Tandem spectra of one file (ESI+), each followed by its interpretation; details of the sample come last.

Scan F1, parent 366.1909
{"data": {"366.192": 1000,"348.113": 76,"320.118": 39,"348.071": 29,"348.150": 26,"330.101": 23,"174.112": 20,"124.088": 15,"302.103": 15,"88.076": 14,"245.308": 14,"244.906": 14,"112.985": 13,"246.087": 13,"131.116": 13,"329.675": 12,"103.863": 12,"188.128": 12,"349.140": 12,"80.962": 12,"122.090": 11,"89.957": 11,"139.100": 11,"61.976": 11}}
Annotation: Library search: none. No confident formula. Small ions: 174.112 C8H16NO3+, 88.076 C4H10NO+. RT = 0.8 min

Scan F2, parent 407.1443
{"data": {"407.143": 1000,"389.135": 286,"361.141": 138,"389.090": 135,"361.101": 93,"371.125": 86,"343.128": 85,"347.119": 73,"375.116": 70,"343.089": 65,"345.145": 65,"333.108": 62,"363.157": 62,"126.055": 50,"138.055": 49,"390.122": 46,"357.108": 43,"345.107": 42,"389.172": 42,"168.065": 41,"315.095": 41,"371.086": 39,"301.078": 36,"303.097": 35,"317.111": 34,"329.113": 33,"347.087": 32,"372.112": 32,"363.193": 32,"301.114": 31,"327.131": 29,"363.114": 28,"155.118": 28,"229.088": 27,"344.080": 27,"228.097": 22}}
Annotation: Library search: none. No confident formula. Neutral losses: CH4O to 375.116, C2H6O to 361.101, CH2O2 + H2O to 343.128. Small ions: 168.065 C8H10NO3+, 155.118 C8H15N2O+, 138.055 C7H8NO2+, 126.055 C6H8NO2+. RT = 1.0 min

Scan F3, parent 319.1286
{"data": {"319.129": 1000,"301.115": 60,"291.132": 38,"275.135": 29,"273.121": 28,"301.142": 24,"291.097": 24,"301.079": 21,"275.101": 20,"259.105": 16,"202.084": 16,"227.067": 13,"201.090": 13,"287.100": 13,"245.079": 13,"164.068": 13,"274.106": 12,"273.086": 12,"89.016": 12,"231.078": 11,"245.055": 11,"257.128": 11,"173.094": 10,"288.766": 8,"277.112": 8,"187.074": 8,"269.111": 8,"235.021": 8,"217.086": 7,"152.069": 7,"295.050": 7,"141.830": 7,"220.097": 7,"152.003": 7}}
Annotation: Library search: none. No confident formula. Neutral losses: CO to 291.132, C2H4 to 291.097, CH3NO to 274.106, CH2O2 to 273.121. RT = 1.1 min

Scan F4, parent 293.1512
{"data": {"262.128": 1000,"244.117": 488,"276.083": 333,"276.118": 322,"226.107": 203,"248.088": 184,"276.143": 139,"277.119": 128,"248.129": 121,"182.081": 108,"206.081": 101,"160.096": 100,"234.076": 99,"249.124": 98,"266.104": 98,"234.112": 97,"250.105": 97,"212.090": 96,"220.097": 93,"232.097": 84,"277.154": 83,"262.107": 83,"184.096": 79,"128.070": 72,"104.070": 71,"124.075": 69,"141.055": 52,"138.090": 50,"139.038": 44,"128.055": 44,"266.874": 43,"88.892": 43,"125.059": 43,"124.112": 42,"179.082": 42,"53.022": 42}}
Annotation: Reads as calcium adduct ion (CaC12H26N2O2Na+). Confidence 0.54. RT = 1.3 min

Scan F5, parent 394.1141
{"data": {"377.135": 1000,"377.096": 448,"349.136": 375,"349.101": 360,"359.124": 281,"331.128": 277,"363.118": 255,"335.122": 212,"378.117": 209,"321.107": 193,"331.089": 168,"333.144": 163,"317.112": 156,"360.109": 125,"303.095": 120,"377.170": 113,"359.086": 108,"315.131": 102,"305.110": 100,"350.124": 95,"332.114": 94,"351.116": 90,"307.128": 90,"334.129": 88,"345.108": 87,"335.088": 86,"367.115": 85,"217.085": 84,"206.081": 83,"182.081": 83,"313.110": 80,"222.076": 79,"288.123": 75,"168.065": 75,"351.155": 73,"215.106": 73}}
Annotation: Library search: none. No confident formula. Small ions: 168.065 C8H10NO3+. RT = 1.5 min

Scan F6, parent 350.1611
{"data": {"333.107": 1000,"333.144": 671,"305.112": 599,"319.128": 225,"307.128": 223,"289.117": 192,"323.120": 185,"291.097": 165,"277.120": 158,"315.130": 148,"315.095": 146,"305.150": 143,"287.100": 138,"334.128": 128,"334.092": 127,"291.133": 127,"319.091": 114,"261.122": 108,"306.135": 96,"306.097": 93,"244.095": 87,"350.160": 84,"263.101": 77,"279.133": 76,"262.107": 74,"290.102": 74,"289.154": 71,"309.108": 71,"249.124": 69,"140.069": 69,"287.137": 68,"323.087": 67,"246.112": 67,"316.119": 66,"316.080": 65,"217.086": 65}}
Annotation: Likely metal adduct ion. Confidence 0.85. RT = 1.6 min

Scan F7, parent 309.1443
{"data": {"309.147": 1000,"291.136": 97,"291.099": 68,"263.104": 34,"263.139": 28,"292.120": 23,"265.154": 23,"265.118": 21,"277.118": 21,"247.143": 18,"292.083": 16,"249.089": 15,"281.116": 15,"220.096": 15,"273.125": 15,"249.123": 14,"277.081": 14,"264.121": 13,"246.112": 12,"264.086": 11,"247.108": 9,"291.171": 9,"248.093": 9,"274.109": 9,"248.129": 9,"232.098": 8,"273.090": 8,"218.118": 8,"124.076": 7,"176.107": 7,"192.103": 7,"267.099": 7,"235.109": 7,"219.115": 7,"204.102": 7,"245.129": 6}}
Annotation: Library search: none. No confident formula. Neutral losses: CH4O to 277.118, CO2 to 265.154, CH2O2 to 263.139, C2H4O2 to 249.123. Small ions: 124.076 C7H10NO+. RT = 1.9 min

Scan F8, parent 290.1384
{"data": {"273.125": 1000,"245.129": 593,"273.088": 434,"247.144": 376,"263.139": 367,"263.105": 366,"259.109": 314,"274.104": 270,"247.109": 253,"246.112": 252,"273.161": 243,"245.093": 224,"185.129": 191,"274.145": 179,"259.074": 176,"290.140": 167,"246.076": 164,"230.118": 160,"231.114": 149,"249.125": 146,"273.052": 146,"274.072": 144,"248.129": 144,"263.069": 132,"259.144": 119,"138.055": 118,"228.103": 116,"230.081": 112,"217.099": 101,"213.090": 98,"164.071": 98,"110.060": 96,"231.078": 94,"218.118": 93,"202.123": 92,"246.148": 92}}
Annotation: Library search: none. No confident formula. Neutral losses: C2H4O2 to 230.118. Small ions: 138.055 C7H8NO2+, 110.060 C6H8NO+. RT = 2.0 min

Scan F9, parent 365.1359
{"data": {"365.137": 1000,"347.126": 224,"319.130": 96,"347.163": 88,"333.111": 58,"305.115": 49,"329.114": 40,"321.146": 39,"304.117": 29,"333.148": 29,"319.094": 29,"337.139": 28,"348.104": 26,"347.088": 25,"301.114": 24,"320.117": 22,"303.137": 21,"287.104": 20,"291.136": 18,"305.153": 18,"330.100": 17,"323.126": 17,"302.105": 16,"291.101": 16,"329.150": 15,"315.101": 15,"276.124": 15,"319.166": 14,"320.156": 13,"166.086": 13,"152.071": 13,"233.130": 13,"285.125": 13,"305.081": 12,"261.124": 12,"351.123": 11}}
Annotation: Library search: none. No confident formula. Neutral losses: 2 H2O to 329.114, CO2 to 321.146, CH2O2 to 319.130, C2H4O2 to 305.115. Small ions: 166.086 C9H12NO2+. RT = 2.1 min

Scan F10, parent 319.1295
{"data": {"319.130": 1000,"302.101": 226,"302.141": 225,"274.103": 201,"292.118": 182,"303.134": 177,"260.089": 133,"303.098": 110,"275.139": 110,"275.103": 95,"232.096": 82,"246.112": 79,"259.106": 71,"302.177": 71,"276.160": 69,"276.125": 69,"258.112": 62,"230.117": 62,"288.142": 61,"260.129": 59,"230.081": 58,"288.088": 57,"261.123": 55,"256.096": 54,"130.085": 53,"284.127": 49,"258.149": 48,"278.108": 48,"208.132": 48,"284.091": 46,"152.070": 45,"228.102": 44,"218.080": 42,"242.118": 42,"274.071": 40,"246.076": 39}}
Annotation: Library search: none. No confident formula. Neutral losses: HCN to 292.118, H2O + NH3 to 284.091, CO2 to 275.139, C2H7N to 274.071. Small ions: 152.070 C8H10NO2+, 130.085 C6H12NO2+. RT = 2.1 min

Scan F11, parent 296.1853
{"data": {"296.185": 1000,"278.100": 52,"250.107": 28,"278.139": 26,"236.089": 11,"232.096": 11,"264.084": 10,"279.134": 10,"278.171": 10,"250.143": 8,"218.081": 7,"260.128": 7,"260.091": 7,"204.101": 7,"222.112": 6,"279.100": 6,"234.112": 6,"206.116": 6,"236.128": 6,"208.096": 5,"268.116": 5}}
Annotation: Ion formula probably C16H26NO4+. Another ion of the same compound would help confirm this. RT = 2.3 min

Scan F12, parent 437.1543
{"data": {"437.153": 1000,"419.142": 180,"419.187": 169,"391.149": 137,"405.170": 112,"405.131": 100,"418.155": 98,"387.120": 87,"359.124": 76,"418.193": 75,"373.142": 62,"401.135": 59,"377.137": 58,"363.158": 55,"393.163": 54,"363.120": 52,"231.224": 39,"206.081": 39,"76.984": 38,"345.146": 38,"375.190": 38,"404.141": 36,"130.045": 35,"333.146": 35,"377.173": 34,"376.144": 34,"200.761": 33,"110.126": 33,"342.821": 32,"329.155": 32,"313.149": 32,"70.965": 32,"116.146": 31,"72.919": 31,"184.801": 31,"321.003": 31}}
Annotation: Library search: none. No confident formula. Neutral losses: H2O to 419.142, CO2 to 393.163, CH2O2 to 391.149. RT = 2.5 min

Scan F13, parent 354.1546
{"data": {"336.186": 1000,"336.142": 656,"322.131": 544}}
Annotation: Ion formula probably C17H24NO7+. A better scan would help confirm this. RT = 3.1 min

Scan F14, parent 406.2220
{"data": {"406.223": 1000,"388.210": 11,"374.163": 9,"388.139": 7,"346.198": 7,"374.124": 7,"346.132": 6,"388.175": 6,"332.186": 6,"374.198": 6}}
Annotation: C22H32NO6+; most likely C22H31NO6 as [M+H]+. No structure assigned. RT = 3.9 min

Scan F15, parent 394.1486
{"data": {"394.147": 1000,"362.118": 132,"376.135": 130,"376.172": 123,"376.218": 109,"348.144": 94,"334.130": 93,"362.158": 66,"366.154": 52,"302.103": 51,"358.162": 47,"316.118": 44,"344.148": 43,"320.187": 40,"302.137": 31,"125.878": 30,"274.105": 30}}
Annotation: Ion formula probably C19H24NO8+. Another ion of the same compound would help confirm this. RT = 3.9 min

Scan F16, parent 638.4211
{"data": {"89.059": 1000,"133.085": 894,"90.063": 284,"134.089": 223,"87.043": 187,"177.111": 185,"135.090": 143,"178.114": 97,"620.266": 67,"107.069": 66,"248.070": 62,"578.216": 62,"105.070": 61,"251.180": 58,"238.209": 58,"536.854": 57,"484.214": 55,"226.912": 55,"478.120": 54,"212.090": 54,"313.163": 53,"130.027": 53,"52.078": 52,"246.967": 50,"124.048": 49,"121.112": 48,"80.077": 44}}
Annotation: Ion formula probably C28H62NO14+. The selected precursor is its M+2 isotope peak. Confidence 0.57. RT = 4.1 min

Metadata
Source given for the study: environmental samples
Acquired on: Q Exactive
Setting: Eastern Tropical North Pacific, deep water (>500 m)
Material: deep seawater dissolved organic matter
Study: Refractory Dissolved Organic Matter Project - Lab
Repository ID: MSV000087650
